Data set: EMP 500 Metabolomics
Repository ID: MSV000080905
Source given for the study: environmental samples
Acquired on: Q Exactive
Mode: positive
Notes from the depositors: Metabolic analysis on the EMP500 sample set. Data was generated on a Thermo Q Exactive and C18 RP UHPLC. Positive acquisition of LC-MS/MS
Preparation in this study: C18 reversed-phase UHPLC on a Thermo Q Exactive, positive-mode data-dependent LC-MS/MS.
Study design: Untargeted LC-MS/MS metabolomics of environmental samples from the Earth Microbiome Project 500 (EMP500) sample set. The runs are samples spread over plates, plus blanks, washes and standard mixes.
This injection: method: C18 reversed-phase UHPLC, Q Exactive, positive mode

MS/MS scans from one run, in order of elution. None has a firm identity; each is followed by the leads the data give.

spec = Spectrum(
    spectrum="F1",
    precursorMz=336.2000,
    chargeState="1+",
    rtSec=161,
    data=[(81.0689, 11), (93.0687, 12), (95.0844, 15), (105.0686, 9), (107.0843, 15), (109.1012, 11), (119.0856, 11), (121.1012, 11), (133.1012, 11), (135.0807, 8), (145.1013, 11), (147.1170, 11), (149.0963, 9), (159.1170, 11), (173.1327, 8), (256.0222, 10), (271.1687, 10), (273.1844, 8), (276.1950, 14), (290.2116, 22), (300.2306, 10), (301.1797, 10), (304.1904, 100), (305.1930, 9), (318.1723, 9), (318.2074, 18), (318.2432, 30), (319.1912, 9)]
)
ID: Tentative composition C15H30NO7+. A better scan would help confirm this.

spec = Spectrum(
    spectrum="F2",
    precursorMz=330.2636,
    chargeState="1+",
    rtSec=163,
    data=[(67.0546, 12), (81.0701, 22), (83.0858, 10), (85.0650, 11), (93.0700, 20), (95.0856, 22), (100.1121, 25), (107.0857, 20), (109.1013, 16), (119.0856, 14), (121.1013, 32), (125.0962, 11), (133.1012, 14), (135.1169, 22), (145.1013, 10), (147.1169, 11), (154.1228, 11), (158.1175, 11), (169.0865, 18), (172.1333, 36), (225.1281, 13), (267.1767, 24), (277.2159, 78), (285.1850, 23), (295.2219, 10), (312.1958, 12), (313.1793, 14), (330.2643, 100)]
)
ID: Tentative composition C18H36NO4+. Estimated probability 0.83.
Peak assignments: 67.0546: C5H7+; 81.0701: C6H9+; 83.0858: C6H11+; 85.0650: C5H9O+; 93.0700: C7H9+; 95.0856: C7H11+; 100.1121: C6H14N+; 107.0857: C8H11+; 109.1013: C8H13+; 119.0856: C9H11+; 125.0962: C8H13O+; 154.1228: C9H16NO+ (C9H20O3 lost); 158.1175: C8H16NO2+ (C10H20O2 lost); 169.0865: C9H13O3+ (C9H23NO lost); 172.1333: C9H18NO2+ (C9H18O2 lost); 277.2159: C18H29O2+ (2 H2O + NH3 lost); 330.2643: C18H36NO4+ (precursor)

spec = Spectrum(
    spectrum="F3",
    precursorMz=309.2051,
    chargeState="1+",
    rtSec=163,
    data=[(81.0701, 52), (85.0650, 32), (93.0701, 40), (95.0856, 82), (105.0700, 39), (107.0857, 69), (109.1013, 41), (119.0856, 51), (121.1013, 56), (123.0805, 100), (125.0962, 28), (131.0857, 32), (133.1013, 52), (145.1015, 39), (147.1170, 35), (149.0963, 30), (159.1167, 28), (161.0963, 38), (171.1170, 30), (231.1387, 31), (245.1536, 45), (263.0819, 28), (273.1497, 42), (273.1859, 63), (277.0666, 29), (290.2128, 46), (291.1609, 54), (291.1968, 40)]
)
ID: Likely formula C18H28O4 ([M+H]+, ion C18H29O4+). Estimated probability 0.82.
Peak assignments: 81.0701: C6H9+; 85.0650: C5H9O+; 93.0701: C7H9+; 95.0856: C7H11+; 105.0700: C8H9+; 107.0857: C8H11+; 109.1013: C8H13+; 119.0856: C9H11+ (C9H18O4 lost); 123.0805: C8H11O+ (C10H18O3 lost); 125.0962: C8H13O+ (C10H16O3 lost); 131.0857: C10H11+ (C8H18O4 lost); 149.0963: C10H13O+ (C8H16O3 lost); 161.0963: C11H13O+ (C7H16O3 lost); 231.1387: C15H19O2+ (C3H10O2 lost); 245.1536: C16H21O2+ (C2H8O2 lost); 273.1859: C18H25O2+ (2 H2O lost); 291.1968: C18H27O3+ (H2O lost)

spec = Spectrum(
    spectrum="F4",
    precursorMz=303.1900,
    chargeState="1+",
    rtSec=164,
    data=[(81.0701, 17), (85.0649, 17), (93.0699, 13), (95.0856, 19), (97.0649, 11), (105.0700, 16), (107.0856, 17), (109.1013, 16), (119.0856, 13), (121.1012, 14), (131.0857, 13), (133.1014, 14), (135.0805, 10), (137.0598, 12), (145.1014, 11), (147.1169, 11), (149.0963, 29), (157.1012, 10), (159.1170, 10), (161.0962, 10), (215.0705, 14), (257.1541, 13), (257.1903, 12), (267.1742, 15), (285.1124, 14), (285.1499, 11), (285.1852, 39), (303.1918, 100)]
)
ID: Tentative composition C14H27N2O5+. Another ion of the same compound would help confirm this. Estimated probability 0.56.
Peak assignments: 81.0701: C6H9+; 85.0649: C5H9O+; 93.0699: C7H9+; 95.0856: C7H11+; 97.0649: C6H9O+; 105.0700: C8H9+ (C6H18N2O5 lost); 107.0856: C8H11+ (C6H16N2O5 lost); 109.1013: C8H13+ (C6H14N2O5 lost); 119.0856: C9H11+ (C5H16N2O5 lost); 131.0857: C10H11+ (C4H16N2O5 lost); 135.0805: C9H11O+ (C5H16N2O4 lost); 137.0598: C8H9O2+ (C6H18N2O3 lost); 149.0963: C10H13O+ (C4H14N2O4 lost); 157.1012: C12H13+ (C2H14N2O5 lost); 161.0962: C11H13O+ (C3H14N2O4 lost); 303.1918: C14H27N2O5+ (precursor)

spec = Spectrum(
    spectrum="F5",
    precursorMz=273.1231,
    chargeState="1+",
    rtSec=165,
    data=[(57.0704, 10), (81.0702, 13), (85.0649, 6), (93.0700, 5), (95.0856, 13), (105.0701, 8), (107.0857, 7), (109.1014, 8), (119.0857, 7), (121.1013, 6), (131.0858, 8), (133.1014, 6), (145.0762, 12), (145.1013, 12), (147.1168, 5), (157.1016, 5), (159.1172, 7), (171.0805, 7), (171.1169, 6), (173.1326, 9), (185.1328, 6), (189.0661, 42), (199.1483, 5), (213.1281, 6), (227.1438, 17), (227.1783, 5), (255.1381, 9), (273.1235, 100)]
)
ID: By mass alone: 173.1326 C13H17+, 171.1169 C13H15+, 157.1016 C12H13+, 145.0762 C9H9N2+, 131.0858 C10H11+, 119.0857 C9H11+, 109.1014 C8H13+, 107.0857 C8H11+, 105.0701 C8H9+, 95.0856 C7H11+, 93.0700 C7H9+, 85.0649 C5H9O+, 81.0702 C6H9+, 57.0704 C4H9+. Formula: undetermined. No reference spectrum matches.

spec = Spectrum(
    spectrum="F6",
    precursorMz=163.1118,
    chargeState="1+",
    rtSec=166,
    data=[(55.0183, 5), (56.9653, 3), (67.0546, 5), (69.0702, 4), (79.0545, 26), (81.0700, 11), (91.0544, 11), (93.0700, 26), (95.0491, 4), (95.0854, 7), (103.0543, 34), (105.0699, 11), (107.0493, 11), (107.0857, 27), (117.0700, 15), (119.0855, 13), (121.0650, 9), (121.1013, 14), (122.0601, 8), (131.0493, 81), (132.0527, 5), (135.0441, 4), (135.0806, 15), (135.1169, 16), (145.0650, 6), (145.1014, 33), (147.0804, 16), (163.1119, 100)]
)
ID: Ion formula C11H15O+; adduct and structure open. Estimated probability 1.00.
Peak assignments: 55.0183: C3H3O+ (C8H12 lost); 67.0546: C5H7+ (C6H8O lost); 69.0702: C5H9+ (C6H6O lost); 79.0545: C6H7+ (C5H8O lost); 81.0700: C6H9+ (C5H6O lost); 91.0544: C7H7+ (C4H8O lost); 93.0700: C7H9+ (C4H6O lost); 95.0491: C6H7O+ (C5H8 lost); 95.0854: C7H11+ (C4H4O lost); 103.0543: C8H7+ (C3H8O lost); 105.0699: C8H9+ (C3H6O lost); 107.0493: C7H7O+ (C4H8 lost); 107.0857: C8H11+ (C3H4O lost); 117.0700: C9H9+ (C2H6O lost); 119.0855: C9H11+ (C2H4O lost); 121.0650: C8H9O+ (C3H6 lost); 135.0806: C9H11O+ (C2H4 lost); 147.0804: C10H11O+ (CH4 lost); 163.1119: C11H15O+ (precursor)

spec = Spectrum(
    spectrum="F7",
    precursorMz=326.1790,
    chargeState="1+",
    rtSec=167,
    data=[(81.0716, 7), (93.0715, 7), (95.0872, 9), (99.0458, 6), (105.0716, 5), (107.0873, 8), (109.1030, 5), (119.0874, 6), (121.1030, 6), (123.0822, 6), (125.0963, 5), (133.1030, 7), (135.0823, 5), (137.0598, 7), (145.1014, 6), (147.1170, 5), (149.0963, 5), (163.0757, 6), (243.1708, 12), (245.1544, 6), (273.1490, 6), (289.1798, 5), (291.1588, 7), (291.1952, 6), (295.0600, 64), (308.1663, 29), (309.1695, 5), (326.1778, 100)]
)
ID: By mass alone: 149.0963 C10H13O+, 125.0963 C8H13O+. Formula: undetermined. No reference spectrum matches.

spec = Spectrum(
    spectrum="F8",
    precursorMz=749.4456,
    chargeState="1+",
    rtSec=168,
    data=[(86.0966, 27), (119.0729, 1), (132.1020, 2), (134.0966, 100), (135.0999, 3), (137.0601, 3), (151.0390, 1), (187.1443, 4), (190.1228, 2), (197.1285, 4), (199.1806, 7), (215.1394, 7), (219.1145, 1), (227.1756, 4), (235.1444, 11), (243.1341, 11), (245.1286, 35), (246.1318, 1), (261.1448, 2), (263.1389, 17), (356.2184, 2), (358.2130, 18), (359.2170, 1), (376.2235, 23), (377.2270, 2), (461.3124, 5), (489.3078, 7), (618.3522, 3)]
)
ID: Likely formula C37H60N6O10 ([M+H]+, ion C37H61N6O10+). Estimated probability 0.89.
Peak assignments: 86.0966: C5H12N+; 134.0966: C9H12N+; 187.1443: C9H19N2O2+; 199.1806: C11H23N2O+; 215.1394: C10H19N2O3+; 235.1444: C13H19N2O2+; 245.1286: C14H17N2O2+; 263.1389: C14H19N2O3+; 358.2130: C20H28N3O3+; 376.2235: C20H30N3O4+

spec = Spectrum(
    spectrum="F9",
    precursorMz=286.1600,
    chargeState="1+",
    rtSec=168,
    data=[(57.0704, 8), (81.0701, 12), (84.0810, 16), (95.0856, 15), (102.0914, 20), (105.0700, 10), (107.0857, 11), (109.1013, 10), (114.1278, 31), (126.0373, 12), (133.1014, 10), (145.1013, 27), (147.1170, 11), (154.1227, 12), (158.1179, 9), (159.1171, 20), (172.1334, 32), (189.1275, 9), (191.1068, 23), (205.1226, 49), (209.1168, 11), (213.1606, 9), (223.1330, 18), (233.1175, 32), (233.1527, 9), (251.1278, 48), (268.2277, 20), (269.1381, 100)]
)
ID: By mass alone: 158.1179 C8H16NO2+, 114.1278 C7H16N+, 109.1013 C8H13+, 107.0857 C8H11+, 105.0700 C8H9+, 102.0914 C5H12NO+, 95.0856 C7H11+, 84.0810 C5H10N+, 81.0701 C6H9+, 57.0704 C4H9+. Formula: undetermined. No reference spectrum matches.

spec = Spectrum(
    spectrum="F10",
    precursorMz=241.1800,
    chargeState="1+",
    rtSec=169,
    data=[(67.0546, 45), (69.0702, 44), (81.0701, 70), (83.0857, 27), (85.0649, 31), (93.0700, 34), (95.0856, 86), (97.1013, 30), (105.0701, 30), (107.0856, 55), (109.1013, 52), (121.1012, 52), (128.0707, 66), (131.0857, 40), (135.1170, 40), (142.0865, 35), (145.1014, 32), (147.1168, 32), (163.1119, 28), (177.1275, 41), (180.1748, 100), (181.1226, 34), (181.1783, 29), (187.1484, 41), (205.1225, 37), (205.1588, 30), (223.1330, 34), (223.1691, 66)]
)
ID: Likely formula C14H24O3 ([M+H]+, ion C14H25O3+). Estimated probability 0.90.
Peak assignments: 67.0546: C5H7+ (C9H18O3 lost); 69.0702: C5H9+ (C9H16O3 lost); 81.0701: C6H9+ (C8H16O3 lost); 83.0857: C6H11+ (C8H14O3 lost); 85.0649: C5H9O+ (C9H16O2 lost); 93.0700: C7H9+ (C7H16O3 lost); 95.0856: C7H11+ (C7H14O3 lost); 97.1013: C7H13+ (C7H12O3 lost); 105.0701: C8H9+ (C6H16O3 lost); 107.0856: C8H11+ (C6H14O3 lost); 109.1013: C8H13+ (C6H12O3 lost); 131.0857: C10H11+ (C4H14O3 lost); 163.1119: C11H15O+ (C3H10O2 lost); 177.1275: C12H17O+ (C2H8O2 lost); 181.1226: C11H17O2+ (C3H8O lost); 187.1484: C14H19+ (3 H2O lost); 205.1588: C14H21O+ (2 H2O lost); 223.1691: C14H23O2+ (H2O lost)

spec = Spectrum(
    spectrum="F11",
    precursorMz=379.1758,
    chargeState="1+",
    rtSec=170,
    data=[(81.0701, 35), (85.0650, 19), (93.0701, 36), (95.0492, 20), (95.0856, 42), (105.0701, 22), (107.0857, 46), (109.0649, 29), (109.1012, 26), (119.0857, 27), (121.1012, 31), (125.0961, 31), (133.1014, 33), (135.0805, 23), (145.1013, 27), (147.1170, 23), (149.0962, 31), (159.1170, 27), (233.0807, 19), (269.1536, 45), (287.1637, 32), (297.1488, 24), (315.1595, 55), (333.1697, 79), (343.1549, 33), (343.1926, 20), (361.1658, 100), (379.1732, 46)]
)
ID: Likely formula C20H26O7 ([M+H]+, ion C20H27O7+). A better scan would help confirm this. Estimated probability 0.81.
Peak assignments: 81.0701: C6H9+; 85.0650: C5H9O+; 93.0701: C7H9+; 95.0492: C6H7O+; 95.0856: C7H11+; 105.0701: C8H9+; 107.0857: C8H11+; 109.0649: C7H9O+; 109.1012: C8H13+; 119.0857: C9H11+; 125.0961: C8H13O+; 135.0805: C9H11O+; 149.0962: C10H13O+; 233.0807: C13H13O4+ (C7H14O3 lost); 269.1536: C18H21O2+ (C2H6O5 lost); 287.1637: C18H23O3+ (C2H4O4 lost); 297.1488: C19H21O3+ (CH6O4 lost); 315.1595: C19H23O4+ (CH2O2 + H2O lost); 333.1697: C19H25O5+ (CH2O2 lost); 343.1549: C20H23O5+ (2 H2O lost); 361.1658: C20H25O6+ (H2O lost); 379.1732: C20H27O7+ (precursor)

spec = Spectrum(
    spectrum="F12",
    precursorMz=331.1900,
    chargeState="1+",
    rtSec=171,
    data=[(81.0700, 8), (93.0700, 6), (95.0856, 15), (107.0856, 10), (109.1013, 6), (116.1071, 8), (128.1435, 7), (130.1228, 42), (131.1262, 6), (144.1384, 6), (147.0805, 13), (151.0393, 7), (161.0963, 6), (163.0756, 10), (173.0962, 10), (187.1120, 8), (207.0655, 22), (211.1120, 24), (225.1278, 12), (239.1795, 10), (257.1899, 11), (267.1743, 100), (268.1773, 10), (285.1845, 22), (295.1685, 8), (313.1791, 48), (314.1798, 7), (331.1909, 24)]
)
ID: Likely formula C20H26O4 ([M+H]+, ion C20H27O4+). Estimated probability 0.81.
Peak assignments: 81.0700: C6H9+; 93.0700: C7H9+; 95.0856: C7H11+; 107.0856: C8H11+; 109.1013: C8H13+; 147.0805: C10H11O+ (C10H16O3 lost); 151.0393: C8H7O3+ (C12H20O lost); 161.0963: C11H13O+ (C9H14O3 lost); 163.0756: C10H11O2+ (C10H16O2 lost); 173.0962: C12H13O+ (C8H14O3 lost); 187.1120: C13H15O+ (C7H12O3 lost); 207.0655: C11H11O4+ (C9H16 lost); 211.1120: C15H15O+ (C5H12O3 lost); 225.1278: C16H17O+ (C4H10O3 lost); 239.1795: C18H23+ (C2H4O4 lost); 257.1899: C18H25O+ (C2H2O3 lost); 267.1743: C19H23O+ (CH2O2 + H2O lost); 285.1845: C19H25O2+ (CH2O2 lost); 295.1685: C20H23O2+ (2 H2O lost); 313.1791: C20H25O3+ (H2O lost); 331.1909: C20H27O4+ (precursor)

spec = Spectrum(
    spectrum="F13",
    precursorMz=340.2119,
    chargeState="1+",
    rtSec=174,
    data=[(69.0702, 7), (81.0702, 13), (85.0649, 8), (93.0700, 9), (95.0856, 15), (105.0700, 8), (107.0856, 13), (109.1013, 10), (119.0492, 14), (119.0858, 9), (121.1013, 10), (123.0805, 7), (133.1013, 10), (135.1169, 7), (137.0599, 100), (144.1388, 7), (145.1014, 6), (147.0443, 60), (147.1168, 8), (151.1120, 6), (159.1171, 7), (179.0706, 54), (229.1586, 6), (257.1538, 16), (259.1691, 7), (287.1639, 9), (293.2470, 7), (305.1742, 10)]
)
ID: Tentative composition C18H30NO5+. Estimated probability 0.77.
Peak assignments: 69.0702: C5H9+; 81.0702: C6H9+; 85.0649: C5H9O+; 93.0700: C7H9+; 95.0856: C7H11+; 105.0700: C8H9+; 107.0856: C8H11+; 109.1013: C8H13+; 119.0492: C8H7O+; 119.0858: C9H11+; 123.0805: C8H11O+; 137.0599: C8H9O2+; 144.1388: C8H18NO+ (C10H12O4 lost); 147.0443: C9H7O2+ (C9H23NO3 lost); 151.1120: C10H15O+ (C8H15NO4 lost); 179.0706: C10H11O3+ (C8H19NO2 lost); 229.1586: C16H21O+ (C2H9NO4 lost); 257.1538: C17H21O2+ (CH9NO3 lost); 259.1691: C17H23O2+ (CH7NO3 lost); 287.1639: C18H23O3+ (2 H2O + NH3 lost); 305.1742: C18H25O4+ (H2O + NH3 lost)

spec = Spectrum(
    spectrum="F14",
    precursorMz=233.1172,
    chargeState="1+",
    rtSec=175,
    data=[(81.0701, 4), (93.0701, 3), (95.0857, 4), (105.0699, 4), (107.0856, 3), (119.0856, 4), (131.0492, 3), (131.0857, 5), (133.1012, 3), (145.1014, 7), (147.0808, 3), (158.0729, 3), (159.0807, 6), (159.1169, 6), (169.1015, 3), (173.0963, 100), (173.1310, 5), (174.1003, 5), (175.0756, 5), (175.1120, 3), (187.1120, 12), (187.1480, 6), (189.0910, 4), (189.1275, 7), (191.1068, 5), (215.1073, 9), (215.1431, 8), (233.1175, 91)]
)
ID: Ion formula C14H17O3+; adduct and structure open. A better scan would help confirm this. Estimated probability 0.98.
Peak assignments: 131.0857: C10H11+ (C4H6O3 lost); 159.0807: C11H11O+ (C3H6O2 lost); 173.0963: C12H13O+ (C2H4O2 lost); 175.0756: C11H11O2+ (C3H6O lost); 187.1120: C13H15O+ (CH2O2 lost); 189.1275: C13H17O+ (CO2 lost); 191.1068: C12H15O2+ (C2H2O lost); 215.1073: C14H15O2+ (H2O lost); 233.1175: C14H17O3+ (precursor)

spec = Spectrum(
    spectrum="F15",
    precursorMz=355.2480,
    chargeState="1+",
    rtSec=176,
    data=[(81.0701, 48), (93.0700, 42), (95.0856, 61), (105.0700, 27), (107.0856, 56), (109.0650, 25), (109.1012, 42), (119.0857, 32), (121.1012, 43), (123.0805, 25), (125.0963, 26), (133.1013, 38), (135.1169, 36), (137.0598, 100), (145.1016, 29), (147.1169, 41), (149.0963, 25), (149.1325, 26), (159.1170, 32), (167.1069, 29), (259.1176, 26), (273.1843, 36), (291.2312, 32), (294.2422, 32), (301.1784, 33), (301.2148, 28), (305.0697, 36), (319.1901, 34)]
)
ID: Likely formula C20H34O5 ([M+H]+, ion C20H35O5+). Estimated probability 0.86.
Peak assignments: 81.0701: C6H9+; 93.0700: C7H9+; 95.0856: C7H11+; 105.0700: C8H9+; 107.0856: C8H11+; 109.0650: C7H9O+; 109.1012: C8H13+; 119.0857: C9H11+; 123.0805: C8H11O+; 125.0963: C8H13O+; 137.0598: C8H9O2+; 149.0963: C10H13O+; 149.1325: C11H17+; 167.1069: C10H15O2+ (C10H20O3 lost); 273.1843: C18H25O2+ (C2H10O3 lost); 291.2312: C19H31O2+ (CH2O2 + H2O lost); 301.2148: C20H29O2+ (3 H2O lost)

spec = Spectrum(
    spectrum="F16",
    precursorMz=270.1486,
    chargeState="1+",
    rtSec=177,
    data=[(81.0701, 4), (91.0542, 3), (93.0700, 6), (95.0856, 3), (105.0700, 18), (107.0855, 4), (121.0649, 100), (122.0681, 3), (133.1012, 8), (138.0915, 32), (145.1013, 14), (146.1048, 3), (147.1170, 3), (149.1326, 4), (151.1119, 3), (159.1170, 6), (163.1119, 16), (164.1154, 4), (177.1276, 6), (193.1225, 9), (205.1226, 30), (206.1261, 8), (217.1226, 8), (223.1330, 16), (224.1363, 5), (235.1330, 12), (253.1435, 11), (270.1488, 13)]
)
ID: Tentatively the lipid FA 9:4 amide of tyramine (C17H19NO2, [M+H]+). Estimated probability 0.55.
Peak assignments: 81.0701: C6H9+ (C11H11NO2 lost); 93.0700: C7H9+ (C10H11NO2 lost); 105.0700: C8H9+ (C9H11NO2 lost); 121.0649: C8H9O+ (C9H11NO lost); 138.0915: C8H12NO+ (C9H8O lost); 149.1326: C11H17+ (C6H3NO2 lost); 163.1119: C11H15O+ (C6H5NO lost); 177.1276: C12H17O+ (C5H3NO lost); 193.1225: C12H17O2+ (C5H3N lost); 205.1226: C13H17O2+ (C4H3N lost); 217.1226: C14H17O2+ (C3H3N lost); 270.1488: C17H20NO2+ (precursor)

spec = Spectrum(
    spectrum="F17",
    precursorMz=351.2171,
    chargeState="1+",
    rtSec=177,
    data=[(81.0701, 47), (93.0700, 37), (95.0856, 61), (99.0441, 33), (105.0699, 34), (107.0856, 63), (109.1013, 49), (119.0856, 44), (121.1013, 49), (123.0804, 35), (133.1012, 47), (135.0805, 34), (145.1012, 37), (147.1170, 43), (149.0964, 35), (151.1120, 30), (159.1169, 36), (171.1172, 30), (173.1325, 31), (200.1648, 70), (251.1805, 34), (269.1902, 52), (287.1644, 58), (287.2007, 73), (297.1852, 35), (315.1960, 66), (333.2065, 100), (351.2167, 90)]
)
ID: Likely formula C20H30O5 ([M+H]+, ion C20H31O5+). Estimated probability 0.88.
Peak assignments: 81.0701: C6H9+; 93.0700: C7H9+; 95.0856: C7H11+; 99.0441: C5H7O2+; 105.0699: C8H9+; 107.0856: C8H11+; 109.1013: C8H13+; 119.0856: C9H11+; 123.0804: C8H11O+; 135.0805: C9H11O+; 149.0964: C10H13O+; 151.1120: C10H15O+; 171.1172: C13H15+ (C7H16O5 lost); 173.1325: C13H17+ (C7H14O5 lost); 251.1805: C19H23+ (CH8O5 lost); 269.1902: C19H25O+ (CH6O4 lost); 287.1644: C18H23O3+ (C2H8O2 lost); 287.2007: C19H27O2+ (CH2O2 + H2O lost); 297.1852: C20H25O2+ (3 H2O lost); 315.1960: C20H27O3+ (2 H2O lost); 333.2065: C20H29O4+ (H2O lost); 351.2167: C20H31O5+ (precursor)

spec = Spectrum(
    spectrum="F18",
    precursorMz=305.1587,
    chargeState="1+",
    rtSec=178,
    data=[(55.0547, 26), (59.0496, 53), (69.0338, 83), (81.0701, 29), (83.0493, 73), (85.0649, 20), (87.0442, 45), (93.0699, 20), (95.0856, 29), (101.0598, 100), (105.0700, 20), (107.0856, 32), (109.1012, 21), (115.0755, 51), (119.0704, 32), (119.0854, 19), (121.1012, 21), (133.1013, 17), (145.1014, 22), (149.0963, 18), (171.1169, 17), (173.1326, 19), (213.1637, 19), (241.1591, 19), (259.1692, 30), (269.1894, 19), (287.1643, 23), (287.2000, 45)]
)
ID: Likely formula C14H24O7 ([M+H]+, ion C14H25O7+). Another ion of the same compound would help confirm this. Estimated probability 0.88.
Peak assignments: 55.0547: C4H7+; 59.0496: C3H7O+; 69.0338: C4H5O+; 81.0701: C6H9+; 83.0493: C5H7O+; 85.0649: C5H9O+; 87.0442: C4H7O2+; 93.0699: C7H9+; 95.0856: C7H11+; 101.0598: C5H9O2+; 105.0700: C8H9+; 107.0856: C8H11+ (C6H14O7 lost); 109.1012: C8H13+ (C6H12O7 lost); 115.0755: C6H11O2+ (C8H14O5 lost); 119.0704: C5H11O3+ (C9H14O4 lost); 119.0854: C9H11+ (C5H14O7 lost); 149.0963: C10H13O+ (C4H12O6 lost); 171.1169: C13H15+ (CH10O7 lost); 173.1326: C13H17+ (CH8O7 lost)

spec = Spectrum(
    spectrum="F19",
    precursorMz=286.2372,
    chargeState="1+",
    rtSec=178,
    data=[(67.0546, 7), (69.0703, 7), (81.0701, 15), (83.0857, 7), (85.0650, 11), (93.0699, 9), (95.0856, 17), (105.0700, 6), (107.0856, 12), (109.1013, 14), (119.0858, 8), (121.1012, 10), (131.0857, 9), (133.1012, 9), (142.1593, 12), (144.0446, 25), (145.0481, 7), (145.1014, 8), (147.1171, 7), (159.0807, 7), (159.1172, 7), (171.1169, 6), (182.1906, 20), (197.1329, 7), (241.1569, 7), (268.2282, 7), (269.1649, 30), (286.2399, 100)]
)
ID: Mass differences fit H2O to 268.2282. By mass alone: 142.1593 C9H20N+, 109.1013 C8H13+, 95.0856 C7H11+, 85.0650 C5H9O+, 83.0857 C6H11+, 81.0701 C6H9+, 69.0703 C5H9+, 67.0546 C5H7+. Formula: undetermined. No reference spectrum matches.
